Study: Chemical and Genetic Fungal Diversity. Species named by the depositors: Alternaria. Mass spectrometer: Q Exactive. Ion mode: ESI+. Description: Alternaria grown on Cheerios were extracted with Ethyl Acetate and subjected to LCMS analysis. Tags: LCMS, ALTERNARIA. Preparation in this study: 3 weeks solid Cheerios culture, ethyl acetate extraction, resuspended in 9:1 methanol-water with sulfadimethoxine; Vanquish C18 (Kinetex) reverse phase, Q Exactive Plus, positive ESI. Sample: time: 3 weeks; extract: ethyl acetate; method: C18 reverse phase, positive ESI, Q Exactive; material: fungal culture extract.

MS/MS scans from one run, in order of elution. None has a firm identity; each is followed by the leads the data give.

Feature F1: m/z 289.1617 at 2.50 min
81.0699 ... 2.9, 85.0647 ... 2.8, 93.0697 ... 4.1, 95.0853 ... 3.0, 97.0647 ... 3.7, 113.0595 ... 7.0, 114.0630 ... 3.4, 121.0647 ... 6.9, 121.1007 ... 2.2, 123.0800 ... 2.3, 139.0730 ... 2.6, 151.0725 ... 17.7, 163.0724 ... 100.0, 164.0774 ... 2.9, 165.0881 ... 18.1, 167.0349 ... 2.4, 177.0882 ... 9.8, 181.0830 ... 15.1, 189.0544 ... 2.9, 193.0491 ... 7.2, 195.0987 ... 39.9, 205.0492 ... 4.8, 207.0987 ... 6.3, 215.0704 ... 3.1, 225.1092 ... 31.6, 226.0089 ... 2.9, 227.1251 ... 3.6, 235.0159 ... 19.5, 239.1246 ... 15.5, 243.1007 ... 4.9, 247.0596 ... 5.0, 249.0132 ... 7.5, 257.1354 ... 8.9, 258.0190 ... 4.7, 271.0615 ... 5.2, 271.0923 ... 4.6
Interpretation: Ion C10H21N6O4+, likely [M+H]+ of C10H20N6O4; structure open.

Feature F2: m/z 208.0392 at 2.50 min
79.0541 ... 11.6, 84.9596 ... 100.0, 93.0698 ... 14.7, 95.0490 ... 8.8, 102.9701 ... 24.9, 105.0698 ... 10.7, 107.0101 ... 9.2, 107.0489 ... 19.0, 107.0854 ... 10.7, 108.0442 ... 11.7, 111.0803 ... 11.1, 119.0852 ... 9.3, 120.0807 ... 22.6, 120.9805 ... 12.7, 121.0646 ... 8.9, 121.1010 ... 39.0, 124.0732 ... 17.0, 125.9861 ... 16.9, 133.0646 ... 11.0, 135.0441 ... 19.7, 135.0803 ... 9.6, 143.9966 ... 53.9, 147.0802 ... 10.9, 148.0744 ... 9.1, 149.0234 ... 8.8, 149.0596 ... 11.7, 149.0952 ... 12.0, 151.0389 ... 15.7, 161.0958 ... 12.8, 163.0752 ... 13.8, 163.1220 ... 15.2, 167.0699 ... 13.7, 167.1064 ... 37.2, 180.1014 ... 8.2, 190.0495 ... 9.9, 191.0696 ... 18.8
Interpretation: Probably not a sample metabolite as such: calcium adduct ion, CaC7H10N3O2+. A better scan would help confirm this. Confidence 0.79.

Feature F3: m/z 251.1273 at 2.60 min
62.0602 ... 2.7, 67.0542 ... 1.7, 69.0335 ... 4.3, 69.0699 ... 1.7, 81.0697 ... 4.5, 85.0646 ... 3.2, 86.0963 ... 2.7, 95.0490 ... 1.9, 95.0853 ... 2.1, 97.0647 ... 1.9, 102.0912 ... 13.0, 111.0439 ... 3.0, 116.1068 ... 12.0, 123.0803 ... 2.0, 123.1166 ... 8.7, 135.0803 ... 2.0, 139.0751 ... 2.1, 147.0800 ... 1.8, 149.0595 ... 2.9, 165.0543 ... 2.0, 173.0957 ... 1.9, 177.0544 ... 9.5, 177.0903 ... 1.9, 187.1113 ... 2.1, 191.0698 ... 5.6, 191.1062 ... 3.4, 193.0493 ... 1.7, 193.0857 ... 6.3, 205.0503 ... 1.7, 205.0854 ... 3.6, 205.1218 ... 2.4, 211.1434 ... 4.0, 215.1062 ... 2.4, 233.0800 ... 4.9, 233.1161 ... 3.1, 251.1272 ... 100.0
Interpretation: Losses from the precursor: H2O to 233.1161, CH2O2 to 205.1218, C2H6O to 205.0854, C2H4O2 to 191.1062. By mass alone: 135.0803 C9H11O+, 123.1166 C9H15+, 123.0803 C8H11O+, 116.1068 C6H14NO+, 111.0439 C6H7O2+, 102.0912 C5H12NO+, 97.0647 C6H9O+, 95.0853 C7H11+, 95.0490 C6H7O+, 86.0963 C5H12N+, 85.0646 C5H9O+, 81.0697 C6H9+, 69.0699 C5H9+, 69.0335 C4H5O+, 67.0542 C5H7+, 62.0602 C2H8NO+. Commonly read as 86.0963 (leucine or isoleucine immonium), though other structures fit. Formula: undetermined. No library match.

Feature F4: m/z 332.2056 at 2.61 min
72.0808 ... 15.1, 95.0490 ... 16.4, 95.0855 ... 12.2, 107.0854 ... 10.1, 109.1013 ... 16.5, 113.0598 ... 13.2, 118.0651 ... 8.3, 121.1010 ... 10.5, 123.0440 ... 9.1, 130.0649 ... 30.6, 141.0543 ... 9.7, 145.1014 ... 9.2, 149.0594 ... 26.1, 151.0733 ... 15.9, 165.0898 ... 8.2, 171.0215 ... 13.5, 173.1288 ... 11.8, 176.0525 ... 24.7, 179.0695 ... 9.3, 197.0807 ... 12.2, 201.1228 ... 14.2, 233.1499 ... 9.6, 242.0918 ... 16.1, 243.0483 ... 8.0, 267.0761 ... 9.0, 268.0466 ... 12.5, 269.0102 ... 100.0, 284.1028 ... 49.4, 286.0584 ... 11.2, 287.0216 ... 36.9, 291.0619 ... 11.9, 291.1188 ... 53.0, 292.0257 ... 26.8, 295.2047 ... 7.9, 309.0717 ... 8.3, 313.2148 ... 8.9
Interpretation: Best ion formula, uncertain: C16H30NO6+. A better scan would help confirm this. Much of the strong signal is not assigned to this ion.

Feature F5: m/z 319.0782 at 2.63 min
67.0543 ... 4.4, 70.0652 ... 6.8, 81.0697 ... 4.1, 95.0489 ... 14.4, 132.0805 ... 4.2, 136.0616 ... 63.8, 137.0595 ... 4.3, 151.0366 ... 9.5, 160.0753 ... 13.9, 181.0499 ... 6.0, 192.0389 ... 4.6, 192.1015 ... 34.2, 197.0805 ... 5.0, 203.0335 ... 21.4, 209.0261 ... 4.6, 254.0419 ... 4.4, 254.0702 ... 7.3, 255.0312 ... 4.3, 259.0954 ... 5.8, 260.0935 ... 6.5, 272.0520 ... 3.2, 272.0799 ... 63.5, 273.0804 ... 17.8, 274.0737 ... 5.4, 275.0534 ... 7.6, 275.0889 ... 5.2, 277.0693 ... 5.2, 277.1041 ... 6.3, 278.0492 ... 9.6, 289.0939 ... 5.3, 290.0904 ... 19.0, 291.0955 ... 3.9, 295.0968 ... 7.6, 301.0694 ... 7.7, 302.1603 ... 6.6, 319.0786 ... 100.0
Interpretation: By mass alone: 136.0616 C5H6N5+, 132.0805 C9H10N+, 95.0489 C6H7O+, 81.0697 C6H9+, 70.0652 C4H8N+, 67.0543 C5H7+. Commonly read as 136.0616 (protonated adenine), though other structures fit. Formula: undetermined. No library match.

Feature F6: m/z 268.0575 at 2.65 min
67.0542 ... 5.6 [C5H7+], 69.0700 ... 4.6 [C5H9+], 81.0698 ... 7.0 [C6H9+], 83.0489 ... 4.7 [C5H7O+], 85.0646 ... 6.1 [C5H9O+], 93.0697 ... 4.3 [C7H9+], 95.0490 ... 12.1 [C6H7O+], 95.0853 ... 6.0 [C7H11+], 107.0855 ... 7.8 [C8H11+], 109.0647 ... 4.2 [C7H9O+], 123.0803 ... 4.9 [C8H11O+], 135.0804 ... 5.9 [C9H11O+], 136.0616 ... 12.4, 137.0593 ... 5.4 [C8H9O2+], 139.0756 ... 5.6 [C8H11O2+], 147.0802 ... 5.7 [C10H11O+], 149.0596 ... 4.8 [C9H9O2+], 163.0749 ... 5.4 [C10H11O2+], 167.0697 ... 4.6 [C9H11O3+], 175.0748 ... 5.2, 177.0544 ... 10.4 [C10H9O3+ (H6KNO2 lost)], 177.0903 ... 4.6, 189.0905 ... 7.3, 191.0699 ... 5.0, 193.0858 ... 7.2, 195.0655 ... 5.3 [C10H11O4+ (H4KNO lost)], 203.1061 ... 4.0, 205.0853 ... 8.0, 207.0644 ... 7.4, 207.1006 ... 6.5, 221.0805 ... 21.8, 222.0839 ... 4.3, 223.0962 ... 7.1, 249.1109 ... 8.1, 251.1262 ... 4.1, 268.0577 ... 100.0 [precursor]
Interpretation: Best ion formula, uncertain: C10H15KNO5+. This ion alone may not settle the call. Confidence 0.54.

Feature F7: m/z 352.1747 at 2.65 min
100.0755 ... 12.4 [C5H10NO+], 107.0488 ... 3.0, 123.0437 ... 3.1, 133.0646 ... 2.4, 136.0616 ... 2.4, 142.1224 ... 100.0 [C8H16NO+], 143.1258 ... 4.5, 162.0910 ... 4.8 [C10H12NO+], 190.0860 ... 4.5 [C11H12NO2+], 193.0492 ... 3.6, 204.1015 ... 10.6 [C12H14NO2+], 310.1418 ... 3.8, 352.1743 ... 19.6 [precursor]
Interpretation: Best ion formula, uncertain: C18H26NO6+. Confidence 0.84.

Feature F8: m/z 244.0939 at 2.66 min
57.0701 ... 5.8 [C4H9+], 67.0543 ... 6.0 [C5H7+], 69.0698 ... 5.2 [C5H9+], 70.0650 ... 5.7 [C4H8N+], 81.0698 ... 9.1 [C6H9+], 85.0646 ... 5.2 [C5H9O+], 86.0963 ... 99.5 [C5H12N+], 93.0696 ... 5.8 [C7H9+], 95.0854 ... 11.7 [C7H11+], 102.0911 ... 6.4 [C5H12NO+], 109.0647 ... 6.7 [C7H9O+], 119.0854 ... 7.1 [C9H11+], 120.0805 ... 6.1 [C8H10N+], 121.1006 ... 7.1 [C9H13+], 123.0437 ... 5.9 [C7H7O2+], 123.0801 ... 6.5 [C8H11O+], 131.0853 ... 5.2 [C10H11+], 151.0726 ... 30.1 [C7H12NaO2+ (C5H3NO lost)], 161.0962 ... 6.2 [C11H13O+ (CH2NNaO2 lost)], 161.1320 ... 5.1, 163.0725 ... 15.8 [C8H12NaO2+ (C4H3NO lost)], 165.0900 ... 9.5 [C10H13O2+ (C2H2NNaO lost)], 179.1060 ... 6.3 [C11H15O2+ (CNNaO lost)], 181.0836 ... 17.2, 182.0404 ... 6.4, 183.1011 ... 5.5, 189.0907 ... 7.0 [C12H13O2+ (H2NNaO lost)], 191.0463 ... 25.1, 191.1062 ... 5.3 [C12H15O2+ (NNaO lost)], 195.0913 ... 64.6, 196.0949 ... 13.9, 200.0512 ... 16.8, 207.1034 ... 6.8, 209.1175 ... 6.7, 225.1010 ... 13.8, 244.0939 ... 100.0 [precursor]
Interpretation: Best ion formula, uncertain: C12H15NNaO3+. Confidence 0.63.

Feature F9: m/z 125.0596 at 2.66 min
55.0180 ... 6.6 [C3H3O+ (C4H6O lost)], 55.0544 ... 10.3 [C4H7+ (C3H2O2 lost)], 57.0337 ... 3.5 [C3H5O+ (C4H4O lost)], 65.0387 ... 6.9 [C5H5+ (C2H4O2 lost)], 67.0542 ... 7.4 [C5H7+ (C2H2O2 lost)], 69.0334 ... 11.2 [C4H5O+ (C3H4O lost)], 69.0698 ... 6.5 [C5H9+ (C2O2 lost)], 70.0651 ... 2.5, 71.0127 ... 4.4 [C3H3O2+ (C4H6 lost)], 79.0178 ... 8.9 [C5H3O+ (C2H6O lost)], 79.0541 ... 29.3 [C6H7+ (CH2O2 lost)], 80.0493 ... 9.4, 81.0697 ... 15.1 [C6H9+ (CO2 lost)], 82.0412 ... 3.9, 82.0649 ... 7.7, 83.0489 ... 16.8 [C5H7O+ (C2H2O lost)], 84.0443 ... 3.2, 84.0807 ... 3.0, 84.9595 ... 21.6, 93.0334 ... 2.6 [C6H5O+ (CH4O lost)], 95.0126 ... 4.0 [C5H3O2+ (C2H6 lost)], 95.0488 ... 4.3 [C6H7O+ (CH2O lost)], 96.0443 ... 11.0, 96.0520 ... 2.5, 97.0283 ... 22.2 [C5H5O2+ (C2H4 lost)], 97.0647 ... 31.4 [C6H9O+ (CO lost)], 97.1011 ... 3.1, 98.0598 ... 5.8, 102.9701 ... 5.5, 107.0492 ... 7.6 [C7H7O+ (H2O lost)], 107.0853 ... 7.5, 108.0441 ... 10.7, 110.0360 ... 11.2 [C6H6O2+•], 111.0440 ... 12.6 [C6H7O2+ (CH2 lost)], 120.9807 ... 3.1, 125.0596 ... 100.0 [precursor]
Interpretation: Ion C7H9O2+, likely [M+H]+ of C7H8O2; structure open. Confidence 0.76.
Candidates for C7H8O2 [M+H]+, with the chance of each: Methylhydroquinone, Cc1cc(O)ccc1O: 0.05 | Gastrodigenin, OCc1ccc(O)cc1: 0.04 | 3-hydroxybenzyl alcohol, OCc1cccc(O)c1: 0.04 | something else: 0.87

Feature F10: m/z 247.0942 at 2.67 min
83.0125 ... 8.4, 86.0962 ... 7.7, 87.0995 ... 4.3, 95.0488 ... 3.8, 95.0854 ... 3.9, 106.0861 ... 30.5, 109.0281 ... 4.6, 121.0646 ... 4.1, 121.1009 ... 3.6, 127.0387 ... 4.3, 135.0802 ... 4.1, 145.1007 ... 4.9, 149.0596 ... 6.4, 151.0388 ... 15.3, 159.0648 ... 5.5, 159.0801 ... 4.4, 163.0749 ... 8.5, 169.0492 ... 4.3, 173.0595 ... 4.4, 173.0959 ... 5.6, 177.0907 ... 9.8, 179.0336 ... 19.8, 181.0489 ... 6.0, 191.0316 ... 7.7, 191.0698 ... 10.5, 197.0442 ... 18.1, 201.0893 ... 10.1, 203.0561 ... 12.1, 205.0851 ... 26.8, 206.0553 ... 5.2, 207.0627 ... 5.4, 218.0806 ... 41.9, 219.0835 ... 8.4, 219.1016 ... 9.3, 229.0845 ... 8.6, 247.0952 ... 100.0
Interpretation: Losses from the precursor: H2O to 229.0845, CH2O2 to 201.0893, C4H8 to 191.0316. By mass alone: 169.0492 C8H9O4+, 159.0648 C7H11O4+, 145.1007 C11H13+, 135.0802 C9H11O+, 127.0387 C6H7O3+, 121.1009 C9H13+, 121.0646 C8H9O+, 109.0281 C6H5O2+, 106.0861 C4H12NO2+, 95.0854 C7H11+, 95.0488 C6H7O+, 86.0962 C5H12N+, 83.0125 C4H3O2+. Commonly read as 86.0962 (leucine or isoleucine immonium), though other structures fit. Formula: undetermined. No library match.

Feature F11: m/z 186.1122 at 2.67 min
56.9650 ... 6.7, 57.0337 ... 79.4 [C3H5O+], 57.0701 ... 63.6 [C4H9+], 58.0370 ... 6.3, 67.0542 ... 13.0 [C5H7+], 70.0651 ... 5.2 [C4H8N+], 79.0541 ... 9.1 [C6H7+], 81.0698 ... 43.8 [C6H9+], 82.0730 ... 5.5, 85.0283 ... 33.1 [C4H5O2+], 85.0646 ... 8.2 [C5H9O+], 93.0697 ... 11.9 [C7H9+ (C2H7NO3 lost)], 95.0854 ... 8.1 [C7H11+ (C2H5NO3 lost)], 102.0548 ... 54.4 [C4H8NO2+ (C5H8O lost)], 102.0912 ... 62.6 [C5H12NO+ (C4H4O2 lost)], 107.0855 ... 4.4 [C8H11+ (CH5NO3 lost)], 111.0439 ... 80.0 [C6H7O2+ (C3H9NO lost)], 112.0472 ... 15.1, 121.1010 ... 36.9, 122.1043 ... 8.3, 123.0802 ... 9.6 [C8H11O+ (CH5NO2 lost)], 123.1166 ... 13.5, 125.0594 ... 16.0 [C7H9O2+ (C2H7NO lost)], 126.0630 ... 5.8, 131.0177 ... 5.1, 139.0751 ... 65.0 [C8H11O2+ (CH5NO lost)], 139.1114 ... 6.8, 140.0788 ... 20.2, 149.0958 ... 9.5, 153.0543 ... 30.0, 154.0579 ... 8.1, 167.0700 ... 100.0, 167.1065 ... 20.4, 168.0734 ... 32.8, 168.1107 ... 5.3, 170.0525 ... 8.3
Interpretation: Ion C9H16NO3+, likely [M+H]+ of C9H15NO3; structure open. Confidence 0.82.

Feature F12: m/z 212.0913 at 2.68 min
57.0701 ... 100.0 [C4H9+], 70.0651 ... 93.3 [C4H8N+], 81.0698 ... 11.1 [C6H9+], 85.0647 ... 15.7 [C5H9O+], 86.0963 ... 31.2, 95.0491 ... 10.0 [C6H7O+], 95.0854 ... 7.8 [C7H11+], 97.0282 ... 8.8 [C5H5O2+], 97.0647 ... 19.6 [C6H9O+], 98.0599 ... 8.3 [C5H8NO+], 107.0853 ... 8.4 [C8H11+], 109.0646 ... 11.5 [C7H9O+], 125.0596 ... 10.7 [C7H9O2+ (C3H5NO2 lost)], 128.0341 ... 12.9 [C5H6NO3+ (C5H8O lost)], 135.0439 ... 13.1 [C8H7O2+ (C2H7NO2 lost)], 137.0596 ... 26.1 [C8H9O2+ (C2H5NO2 lost)], 139.0752 ... 9.2 [C8H11O2+ (C2H3NO2 lost)], 140.0339 ... 8.8 [C6H6NO3+ (C4H8O lost)], 149.0958 ... 15.6, 151.0750 ... 50.8 [C9H11O2+ (CH3NO2 lost)], 152.0682 ... 8.2, 153.0544 ... 17.5 [C8H9O3+ (C2H5NO lost)], 156.0652 ... 7.8 [C7H10NO3+ (C3H4O lost)], 165.0543 ... 57.6 [C9H9O3+ (CH5NO lost)], 165.0905 ... 15.3, 166.0577 ... 11.7, 167.0697 ... 11.8 [C9H11O3+ (CH3NO lost)], 170.0808 ... 49.9 [C8H12NO3+ (C2H2O lost)], 177.0906 ... 8.2, 183.1488 ... 18.0, 193.0493 ... 20.5, 193.0853 ... 29.9, 194.0791 ... 16.0, 194.1158 ... 8.4, 195.0652 ... 9.0 [C10H11O4+ (NH3 lost)], 212.0928 ... 15.4 [precursor]
Interpretation: Ion C10H14NO4+, likely [M+H]+ of C10H13NO4; structure open. A better scan would help confirm this. Confidence 0.78.

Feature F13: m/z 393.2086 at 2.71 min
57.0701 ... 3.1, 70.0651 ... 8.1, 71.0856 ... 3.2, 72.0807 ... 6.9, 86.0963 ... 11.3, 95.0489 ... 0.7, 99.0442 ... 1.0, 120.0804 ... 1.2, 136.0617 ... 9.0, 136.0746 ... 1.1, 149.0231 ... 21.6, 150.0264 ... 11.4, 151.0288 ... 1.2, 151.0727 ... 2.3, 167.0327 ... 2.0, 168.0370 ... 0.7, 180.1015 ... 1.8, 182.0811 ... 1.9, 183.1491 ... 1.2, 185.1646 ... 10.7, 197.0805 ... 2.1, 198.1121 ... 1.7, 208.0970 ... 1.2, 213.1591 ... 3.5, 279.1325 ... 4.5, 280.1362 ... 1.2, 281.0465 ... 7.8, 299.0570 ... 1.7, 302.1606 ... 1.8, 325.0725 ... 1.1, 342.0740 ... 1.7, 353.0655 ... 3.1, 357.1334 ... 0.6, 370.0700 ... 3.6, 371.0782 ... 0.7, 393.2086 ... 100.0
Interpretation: By mass alone: 136.0617 C5H6N5+, 120.0804 C8H10N+, 86.0963 C5H12N+, 72.0807 C4H10N+, 71.0856 C5H11+, 70.0651 C4H8N+, 57.0701 C4H9+. Commonly read as 136.0617 (protonated adenine), 86.0963 (leucine or isoleucine immonium), 70.0651 (proline immonium), though other structures fit. Formula: undetermined. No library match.

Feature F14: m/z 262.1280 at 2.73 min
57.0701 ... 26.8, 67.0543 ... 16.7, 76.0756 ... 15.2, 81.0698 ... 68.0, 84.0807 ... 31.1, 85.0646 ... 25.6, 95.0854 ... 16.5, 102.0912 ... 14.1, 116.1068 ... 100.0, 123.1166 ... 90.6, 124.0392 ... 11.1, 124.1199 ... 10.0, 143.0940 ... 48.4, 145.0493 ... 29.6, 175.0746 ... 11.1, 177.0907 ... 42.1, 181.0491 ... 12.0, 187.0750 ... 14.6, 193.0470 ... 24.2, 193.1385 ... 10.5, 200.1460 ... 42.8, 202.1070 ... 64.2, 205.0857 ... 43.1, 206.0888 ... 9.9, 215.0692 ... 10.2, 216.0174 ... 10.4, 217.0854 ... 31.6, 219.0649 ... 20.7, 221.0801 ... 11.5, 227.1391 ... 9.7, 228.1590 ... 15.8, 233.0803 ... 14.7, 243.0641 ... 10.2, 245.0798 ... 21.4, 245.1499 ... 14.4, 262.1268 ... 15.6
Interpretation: Ion C12H16N5O2+, likely [M+H]+ of C12H15N5O2; structure open.

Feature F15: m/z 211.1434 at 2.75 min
57.0701 ... 13.8 [C4H9+], 70.0651 ... 39.7 [C4H8N+], 81.0335 ... 1.8 [C5H5O+], 81.0698 ... 2.5 [C6H9+], 83.0491 ... 1.6, 85.0646 ... 3.0 [C5H9O+], 86.0963 ... 19.4 [C5H12N+], 95.0489 ... 2.0 [C6H7O+], 95.0854 ... 1.9 [C7H11+], 98.0599 ... 5.2 [C5H8NO+], 105.0698 ... 2.2 [C8H9+], 109.0646 ... 2.6 [C7H9O+], 114.0911 ... 4.3 [C6H12NO+ (C5H7NO lost)], 119.0853 ... 1.7 [C9H11+ (C2H8N2O2 lost)], 123.0438 ... 2.4 [C7H7O2+ (C4H12N2 lost)], 123.0801 ... 1.9 [C8H11O+ (C3H8N2O lost)], 128.0340 ... 1.8, 133.1008 ... 2.0 [C10H13+ (CH6N2O2 lost)], 137.0596 ... 6.2 [C8H9O2+ (C3H10N2 lost)], 138.1276 ... 2.7 [C9H16N+ (C2H3NO2 lost)], 147.0802 ... 2.2 [C10H11O+ (CH8N2O lost)], 147.1165 ... 1.8, 150.0907 ... 4.1 [C9H12NO+ (C2H7NO lost)], 151.0752 ... 5.3 [C9H11O2+ (C2H8N2 lost)], 165.0544 ... 7.5, 165.0906 ... 3.5 [C10H13O2+ (CH6N2 lost)], 166.1222 ... 2.9 [C10H16NO+ (CH3NO lost)], 170.0809 ... 7.6, 175.1113 ... 1.7, 183.1490 ... 8.9 [C10H19N2O+ (CO lost)], 193.0493 ... 6.5, 193.0855 ... 4.9, 193.1213 ... 2.9, 194.0803 ... 2.5, 194.1165 ... 2.7 [C11H16NO2+ (NH3 lost)], 211.1440 ... 100.0 [precursor]
Interpretation: Likely Cyclo(proline-leucine), CC(C)CC1NC(=O)C2CCCN2C1=O or a close isomer (C11H18N2O2, [M+H]+). Class: Carboxylic acids and derivatives. Confidence 0.77.
Candidates for C11H18N2O2 [M+H]+, with the chance of each: Cyclo(proline-leucine), CC(C)CC1NC(=O)C2CCCN2C1=O: 0.77 | something else: 0.23

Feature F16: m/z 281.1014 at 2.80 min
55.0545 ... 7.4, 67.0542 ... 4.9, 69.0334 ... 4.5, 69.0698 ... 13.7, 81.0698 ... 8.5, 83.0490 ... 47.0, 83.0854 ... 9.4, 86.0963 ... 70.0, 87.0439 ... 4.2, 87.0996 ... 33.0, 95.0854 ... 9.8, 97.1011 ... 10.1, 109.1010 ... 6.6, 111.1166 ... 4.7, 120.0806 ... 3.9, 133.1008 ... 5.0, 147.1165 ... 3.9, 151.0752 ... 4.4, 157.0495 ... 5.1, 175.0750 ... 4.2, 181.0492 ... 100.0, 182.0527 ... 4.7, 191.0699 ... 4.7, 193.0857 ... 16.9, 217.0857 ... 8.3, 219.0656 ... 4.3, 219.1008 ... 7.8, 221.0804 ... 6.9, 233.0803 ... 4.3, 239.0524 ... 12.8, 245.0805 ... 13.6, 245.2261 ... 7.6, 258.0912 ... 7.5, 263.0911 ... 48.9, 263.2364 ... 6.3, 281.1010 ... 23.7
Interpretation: Losses from the precursor: H2O to 263.0911, 2 H2O to 245.0805. By mass alone: 157.0495 C7H9O4+, 109.1010 C8H13+, 97.1011 C7H13+, 95.0854 C7H11+, 86.0963 C5H12N+, 83.0854 C6H11+, 83.0490 C5H7O+, 81.0698 C6H9+, 69.0698 C5H9+, 55.0545 C4H7+. Commonly read as 86.0963 (leucine or isoleucine immonium), though other structures fit. Formula: undetermined. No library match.
